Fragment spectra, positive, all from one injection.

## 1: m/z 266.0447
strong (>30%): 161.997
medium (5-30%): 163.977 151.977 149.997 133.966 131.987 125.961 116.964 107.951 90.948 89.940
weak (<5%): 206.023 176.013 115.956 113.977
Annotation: Reads as inorganic or metal-containing ion. (p = 0.80). Observed at 9.4 min.

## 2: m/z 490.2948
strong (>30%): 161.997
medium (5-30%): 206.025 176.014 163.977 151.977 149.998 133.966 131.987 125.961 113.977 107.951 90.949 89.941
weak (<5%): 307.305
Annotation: Candidate ion formulas, none certain: C23H44N3O6S+ (64% of fragment height). Observed at 9.7 min.

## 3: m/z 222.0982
strong (>30%): 172.115 [C9H18NS+ (H2OS lost)] 116.053 [C5H10NS+ (C4H10OS lost)]
medium (5-30%): 222.098 [C9H20NOS2+ precursor] 204.088 [C9H18NS2+ (H2O lost)] 158.012 157.974 139.963 134.997 129.979 116.986 111.969 98.976 89.042 [C4H9S+ (C5H11NOS lost)]
weak (<5%): 181.045 128.144 [C8H18N+ (CH2OS2 lost)]
Annotation: Best ion formula, uncertain: C9H20NOS2+. (p = 0.71). Observed at 9.4 min.
Structure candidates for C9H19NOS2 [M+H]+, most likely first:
hydroxy N,N-dibutylcarbamodithioate, CCCCN(CCCC)C(=S)SO, p=0.33
not listed, p=0.67

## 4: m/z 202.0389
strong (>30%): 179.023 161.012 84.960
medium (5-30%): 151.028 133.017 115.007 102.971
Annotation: Reads as calcium adduct ion (CaC6H12NO4+). (p = 0.94). Observed at 9.9 min.

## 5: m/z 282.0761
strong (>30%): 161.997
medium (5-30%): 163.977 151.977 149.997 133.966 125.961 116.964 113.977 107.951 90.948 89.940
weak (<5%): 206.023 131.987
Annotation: Reads as iron adduct ion (FeC9H22O6+). (p = 0.93). Observed at 9.7 min.

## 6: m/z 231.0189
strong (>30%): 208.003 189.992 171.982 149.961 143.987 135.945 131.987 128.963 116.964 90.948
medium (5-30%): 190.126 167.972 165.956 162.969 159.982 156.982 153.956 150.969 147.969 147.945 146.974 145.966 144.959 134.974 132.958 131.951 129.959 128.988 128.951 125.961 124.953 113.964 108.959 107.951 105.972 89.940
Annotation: Reads as inorganic or metal-containing ion. (p = 0.80). Observed at 9.5 min.

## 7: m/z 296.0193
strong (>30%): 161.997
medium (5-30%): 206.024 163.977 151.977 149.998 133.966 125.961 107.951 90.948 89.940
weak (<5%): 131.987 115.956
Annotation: Reads as inorganic or metal-containing ion. (p = 0.80). Observed at 9.7 min.

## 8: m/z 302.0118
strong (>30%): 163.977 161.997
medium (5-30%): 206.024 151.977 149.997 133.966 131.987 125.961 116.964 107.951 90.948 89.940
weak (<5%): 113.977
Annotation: Reads as inorganic or metal-containing ion. (p = 0.80). Observed at 9.6 min.

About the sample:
Mass spectrometer: Q-Exactive
Sample: run type: pooled QC
Data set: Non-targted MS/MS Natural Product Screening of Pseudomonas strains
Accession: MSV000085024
